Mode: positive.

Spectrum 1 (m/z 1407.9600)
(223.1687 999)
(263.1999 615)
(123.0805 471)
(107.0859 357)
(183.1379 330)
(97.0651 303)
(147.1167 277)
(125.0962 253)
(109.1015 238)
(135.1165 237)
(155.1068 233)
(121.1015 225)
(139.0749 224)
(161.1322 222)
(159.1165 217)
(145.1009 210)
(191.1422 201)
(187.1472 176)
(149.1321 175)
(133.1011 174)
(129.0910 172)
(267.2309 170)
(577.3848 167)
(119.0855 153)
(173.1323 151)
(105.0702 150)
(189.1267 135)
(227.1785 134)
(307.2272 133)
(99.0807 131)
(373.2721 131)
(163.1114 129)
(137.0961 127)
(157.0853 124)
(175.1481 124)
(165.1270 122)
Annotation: C78H136NO20+; most likely C78H132O20 as [M+NH4]+. No structure assigned. What was isolated is the M+1 isotope of that ion. Confidence 0.75. RT 1262 s.

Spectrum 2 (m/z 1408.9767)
(223.1687 999)
(263.2001 628)
(123.0803 550)
(107.0857 484) <C8H11+>
(139.0753 368) <C8H11O2+>
(97.0653 356) <C6H9O+>
(147.1166 340)
(183.1377 324)
(155.1058 317)
(161.1326 306)
(159.1163 305)
(121.1011 302)
(145.1007 294)
(109.1013 291) <C8H13+>
(125.0962 276)
(191.1426 256)
(135.1167 244)
(133.1010 240)
(105.0704 234) <C8H9+>
(173.1318 233)
(119.0857 229) <C9H11+>
(149.1322 218)
(175.1480 217)
(131.0852 199)
(165.1274 198) <C11H17O+>
(163.1117 196)
(151.1114 193) <C10H15O+>
(171.1162 193)
(99.0807 188) <C6H11O+>
(187.1481 188)
(307.2261 165)
(373.2744 161) <C24H37O3+>
(227.1792 155)
(137.0959 154) <C9H13O+>
(267.2315 151)
(289.2154 146)
Annotation: Tentative composition C78H138NO20+. Confidence 0.51. RT 1265 s.
Structure candidates for C78H134O20 [M+NH4]+, most likely first: 18% COC1CC(C)OC(CCC(C)C(O)C(C)C2OC(=O)C=CC(C)=CCC(O)CC3CCCC(CC(OC)C(C)C(O)CC(O)C(C)C(C(C)C(O)C(C)CCC4CC(OC)CC(C)O4)OC(=O)C=CC(C)=CCC(O)CC4C=CCC(CC(OC)C(C)C(O)CC(O)C2C)O4)O3)C1 | 82% other

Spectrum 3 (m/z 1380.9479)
(223.1686 999)
(263.2004 855)
(123.0804 710)
(107.0859 606) <C8H11+>
(183.1377 479)
(155.1061 410)
(97.0651 381) <C6H9O+>
(159.1165 373)
(125.0959 330)
(133.1009 320)
(119.0855 307) <C9H11+>
(105.0701 306) <C8H9+>
(121.1011 299)
(149.1324 298)
(267.2314 288)
(161.1325 269)
(145.1008 269)
(151.1118 263) <C10H15O+>
(163.1113 262)
(147.1166 259)
(135.1169 213)
(245.1882 156)
(373.2728 155)
(181.1222 152) <C11H17O2+>
(191.1419 147)
(264.2035 145)
(109.1014 139) <C8H13+>
(175.1480 138)
(129.0910 132) <C7H13O2+>
(205.1580 128)
(187.1476 128)
(111.0802 125) <C7H11O+>
(173.1322 124)
(179.1425 124)
(405.2994 121)
(99.0807 116) <C6H11O+>
Annotation: Tentative composition C76H134NO20+. Confidence 0.78. RT 1266 s.

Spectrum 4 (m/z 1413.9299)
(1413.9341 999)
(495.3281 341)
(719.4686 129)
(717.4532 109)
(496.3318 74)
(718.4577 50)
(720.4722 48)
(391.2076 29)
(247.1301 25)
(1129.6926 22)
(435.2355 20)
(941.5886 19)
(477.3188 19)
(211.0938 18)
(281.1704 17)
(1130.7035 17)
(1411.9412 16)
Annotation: [M+Na]+ of C78H134O20; a weak lead is COC1CC(C)OC(CCC(C)C(O)C(C)C2OC(=O)C=CC(C)=CCC(O)CC3CCCC(CC(OC)C(C)C(O)CC(O)C(C)C(C(C)C(O)C(C)CCC4CC(OC)CC(C)O4)OC(=O)C=CC(C)=CCC(O)CC4C=CCC(CC(OC)C(C)C(O)CC(O)C2C)O4)O3)C1 or something close to it. RT 1265 s.

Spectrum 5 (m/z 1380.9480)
(223.1685 999)
(263.1996 910)
(123.0805 607)
(703.4395 509)
(155.1063 461)
(107.0860 396) <C8H11+>
(495.3283 395)
(97.0651 368) <C6H9O+>
(183.1385 359)
(135.1171 355)
(145.1016 336)
(481.3170 316) <C27H45O7+>
(105.0704 271) <C8H9+>
(267.2335 261)
(109.1015 260) <C8H13+>
(159.1168 255)
(147.1169 248)
(133.1016 243)
(191.1439 242)
(119.0859 230) <C9H11+>
(163.1121 228)
(149.1325 220)
(139.0755 218) <C8H11O2+>
(224.1733 216)
(121.1017 214)
(129.0912 129) <C7H13O2+>
(187.1485 125)
(175.1491 122)
(373.2736 120) <C24H37O3+>
(125.0959 119)
(161.1330 118)
(157.0862 117) <C8H13O3+>
(173.1329 115)
(289.2168 115) <C19H29O2+>
(181.1229 114) <C11H17O2+>
(219.1740 110)
Annotation: Tentative composition C76H134NO20+. Confidence 0.78. RT 1264 s.

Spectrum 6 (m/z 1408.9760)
(223.1686 999)
(263.2005 572)
(123.0803 513)
(495.3287 447)
(717.4546 421)
(107.0858 413) <C8H11+>
(155.1067 353)
(139.0751 301) <C8H11O2+>
(105.0701 298) <C8H9+>
(133.1011 289)
(183.1381 286)
(147.1167 285)
(145.1008 280)
(149.1323 276)
(121.1015 266)
(161.1322 251)
(159.1165 250)
(135.1165 248)
(119.0855 247) <C9H11+>
(109.1015 233) <C8H13+>
(125.0960 222)
(173.1328 195)
(191.1434 181)
(175.1482 165)
(187.1480 161)
(267.2321 160)
(171.1168 159) <C13H15+>
(224.1727 155)
(129.0913 155) <C7H13O2+>
(157.0860 153) <C8H13O3+>
(143.0857 150) <C11H11+>
(201.1642 150) <C15H21+>
(99.0809 150) <C6H11O+>
(227.1792 147)
(245.1898 144)
(123.1171 144) <C9H15+>
Annotation: Tentative composition C78H138NO20+. Confidence 0.51. RT 1263 s.
Structure candidates for C78H134O20 [M+NH4]+, most likely first: 18% COC1CC(C)OC(CCC(C)C(O)C(C)C2OC(=O)C=CC(C)=CCC(O)CC3CCCC(CC(OC)C(C)C(O)CC(O)C(C)C(C(C)C(O)C(C)CCC4CC(OC)CC(C)O4)OC(=O)C=CC(C)=CCC(O)CC4C=CCC(CC(OC)C(C)C(O)CC(O)C2C)O4)O3)C1 | 82% other

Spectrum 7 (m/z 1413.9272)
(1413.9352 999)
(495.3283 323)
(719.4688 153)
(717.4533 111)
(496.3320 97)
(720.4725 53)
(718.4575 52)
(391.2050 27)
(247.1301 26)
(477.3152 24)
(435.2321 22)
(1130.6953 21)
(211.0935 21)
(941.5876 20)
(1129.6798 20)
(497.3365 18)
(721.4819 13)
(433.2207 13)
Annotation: [M+Na]+ of C78H134O20; a weak lead is COC1CC(C)OC(CCC(C)C(O)C(C)C2OC(=O)C=CC(C)=CCC(O)CC3CCCC(CC(OC)C(C)C(O)CC(O)C(C)C(C(C)C(O)C(C)CCC4CC(OC)CC(C)O4)OC(=O)C=CC(C)=CCC(O)CC4C=CCC(CC(OC)C(C)C(O)CC(O)C2C)O4)O3)C1 or something close to it. RT 1262 s.

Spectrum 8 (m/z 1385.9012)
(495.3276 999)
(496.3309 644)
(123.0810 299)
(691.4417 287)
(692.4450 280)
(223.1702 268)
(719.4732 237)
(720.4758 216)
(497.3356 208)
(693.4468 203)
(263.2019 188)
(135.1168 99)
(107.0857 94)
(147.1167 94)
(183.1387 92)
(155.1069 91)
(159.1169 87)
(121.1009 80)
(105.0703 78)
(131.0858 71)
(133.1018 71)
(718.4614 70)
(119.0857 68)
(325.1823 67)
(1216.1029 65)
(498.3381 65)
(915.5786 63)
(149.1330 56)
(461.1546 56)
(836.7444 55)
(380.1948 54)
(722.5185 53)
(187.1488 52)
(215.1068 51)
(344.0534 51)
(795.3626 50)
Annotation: Tentative composition C76H130NaO20+. Another ion of the same compound would help confirm this. RT 1262 s.

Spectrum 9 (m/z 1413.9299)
(1413.9377 999) <C78H134NaO20+ (precursor)>
(495.3282 841)
(496.3320 435) <C33H45NaO2+•>
(719.4659 393)
(718.4586 233)
(720.4733 229)
(717.4525 226)
(497.3333 92)
(247.1300 90)
(391.2066 77) <C29H27O+>
(721.4738 62)
(477.3208 59)
(435.2375 58) <C22H36NaO7+>
(1130.7037 54)
(211.0943 49) <C9H16NaO4+>
(281.1734 42) <C14H26NaO4+>
(942.6018 40)
(433.2220 39)
(941.5992 39)
(701.4604 38)
Annotation: [M+Na]+ of C78H134O20; a weak lead is COC1CC(C)OC(CCC(C)C(O)C(C)C2OC(=O)C=CC(C)=CCC(O)CC3CCCC(CC(OC)C(C)C(O)CC(O)C(C)C(C(C)C(O)C(C)CCC4CC(OC)CC(C)O4)OC(=O)C=CC(C)=CCC(O)CC4C=CCC(CC(OC)C(C)C(O)CC(O)C2C)O4)O3)C1 or something close to it. Confidence 0.51. RT 1265 s.
Structure candidates for C78H134O20 [M+Na]+, most likely first: 32% COC1CC(C)OC(CCC(C)C(O)C(C)C2OC(=O)C=CC(C)=CCC(O)CC3CCCC(CC(OC)C(C)C(O)CC(O)C(C)C(C(C)C(O)C(C)CCC4CC(OC)CC(C)O4)OC(=O)C=CC(C)=CCC(O)CC4C=CCC(CC(OC)C(C)C(O)CC(O)C2C)O4)O3)C1 | 3% COC1CC(C)OC(CCC(C)C(O)C(C)C(O)C(C)C(O)CC2OC(O)C=CC(C)=CCC(O)CC3C=CCC(CC(OC)C(C)C(O)CC(O)C(C)C(O)C(C)C(C(C)CCC4CC(OC)CC(C)O4)OC(=O)C=CC(C)=CCC(O)CC4C=CCC(CC(OC)C2C)O4)O3)C1 | 65% other

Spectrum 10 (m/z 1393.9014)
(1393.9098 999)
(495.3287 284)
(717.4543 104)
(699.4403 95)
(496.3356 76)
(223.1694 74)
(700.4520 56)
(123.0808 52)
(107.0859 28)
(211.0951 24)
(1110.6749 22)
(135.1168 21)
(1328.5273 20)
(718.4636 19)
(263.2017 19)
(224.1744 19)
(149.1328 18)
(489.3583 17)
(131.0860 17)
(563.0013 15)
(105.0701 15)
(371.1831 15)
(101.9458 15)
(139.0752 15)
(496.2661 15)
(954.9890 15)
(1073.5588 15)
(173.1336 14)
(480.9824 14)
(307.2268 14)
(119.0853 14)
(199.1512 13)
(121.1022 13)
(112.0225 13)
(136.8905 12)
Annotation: Fragments with one fitting formula: 107.0859 C8H11+, 105.0701 C8H9+. RT 1262 s.

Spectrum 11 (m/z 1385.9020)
(495.3283 999)
(496.3311 505) <C33H45NaO2+•>
(719.4668 279)
(691.4336 253)
(692.4420 214)
(720.4749 130)
(223.1691 116)
(718.4634 115)
(497.3363 104)
(717.4575 51)
(211.0936 48)
(693.4482 46)
(107.0859 45) <C8H11+>
(1104.6841 44)
(247.1305 43) <C13H20NaO3+>
Annotation: Tentative composition C76H130NaO20+. Confidence 0.56. RT 1264 s.

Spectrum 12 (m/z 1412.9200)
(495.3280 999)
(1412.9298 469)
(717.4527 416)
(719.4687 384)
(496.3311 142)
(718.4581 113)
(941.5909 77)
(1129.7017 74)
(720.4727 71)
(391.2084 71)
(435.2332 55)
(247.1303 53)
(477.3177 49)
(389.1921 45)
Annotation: Tentative composition C78H132NaO20+. What was isolated is the M+1 isotope of that ion. RT 1261 s.

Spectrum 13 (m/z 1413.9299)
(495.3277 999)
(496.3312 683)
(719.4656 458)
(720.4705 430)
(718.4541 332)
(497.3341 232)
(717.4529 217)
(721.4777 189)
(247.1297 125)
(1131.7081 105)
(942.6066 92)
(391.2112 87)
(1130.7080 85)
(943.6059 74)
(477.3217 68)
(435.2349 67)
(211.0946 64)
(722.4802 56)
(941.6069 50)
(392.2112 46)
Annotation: [M+Na]+ of C78H134O20; a weak lead is COC1CC(C)OC(CCC(C)C(O)C(C)C2OC(=O)C=CC(C)=CCC(O)CC3CCCC(CC(OC)C(C)C(O)CC(O)C(C)C(C(C)C(O)C(C)CCC4CC(OC)CC(C)O4)OC(=O)C=CC(C)=CCC(O)CC4C=CCC(CC(OC)C(C)C(O)CC(O)C2C)O4)O3)C1 or something close to it. RT 1263 s.

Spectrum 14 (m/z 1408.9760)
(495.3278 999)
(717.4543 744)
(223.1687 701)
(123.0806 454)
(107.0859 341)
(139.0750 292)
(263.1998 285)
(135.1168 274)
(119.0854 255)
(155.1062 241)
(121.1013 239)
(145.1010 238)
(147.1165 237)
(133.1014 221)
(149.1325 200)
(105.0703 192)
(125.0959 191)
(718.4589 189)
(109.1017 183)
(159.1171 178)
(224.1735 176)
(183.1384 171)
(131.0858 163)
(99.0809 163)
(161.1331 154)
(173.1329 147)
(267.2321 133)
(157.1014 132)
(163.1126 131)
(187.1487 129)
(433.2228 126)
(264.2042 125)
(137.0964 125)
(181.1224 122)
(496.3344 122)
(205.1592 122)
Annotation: C78H136NO20+; most likely C78H132O20 as [M+NH4]+. No structure assigned. What was isolated is the M+2 isotope of that ion. Confidence 0.75. RT 1264 s.

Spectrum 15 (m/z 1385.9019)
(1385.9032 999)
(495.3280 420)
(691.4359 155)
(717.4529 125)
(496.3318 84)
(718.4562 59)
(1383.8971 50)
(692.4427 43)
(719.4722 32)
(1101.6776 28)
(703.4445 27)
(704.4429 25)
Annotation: Tentative composition C76H130NaO20+. A better scan would help confirm this. RT 1265 s.

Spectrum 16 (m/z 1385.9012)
(495.3282 999)
(1385.9064 534) <C76H130NaO20+ (precursor)>
(496.3315 376)
(691.4365 288)
(719.4683 207)
(692.4398 200)
(717.4547 126)
(718.4546 120)
(720.4725 78)
(477.3214 60)
(497.3371 56)
(211.0945 50) <C9H16NaO4+>
(693.4512 49)
(915.5842 44)
(363.1794 43) <C18H28NaO6+>
(407.2041 41) <C20H32NaO7+>
Annotation: Tentative composition C76H130NaO20+. Confidence 0.56. RT 1263 s.

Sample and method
Sample origin: Theonella swinhoei
Instrument: Q Exactive
Preparation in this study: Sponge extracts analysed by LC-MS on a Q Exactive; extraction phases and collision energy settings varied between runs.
Method: stepped collision energy
Data set: Theonella swinhoei (white chemotype)
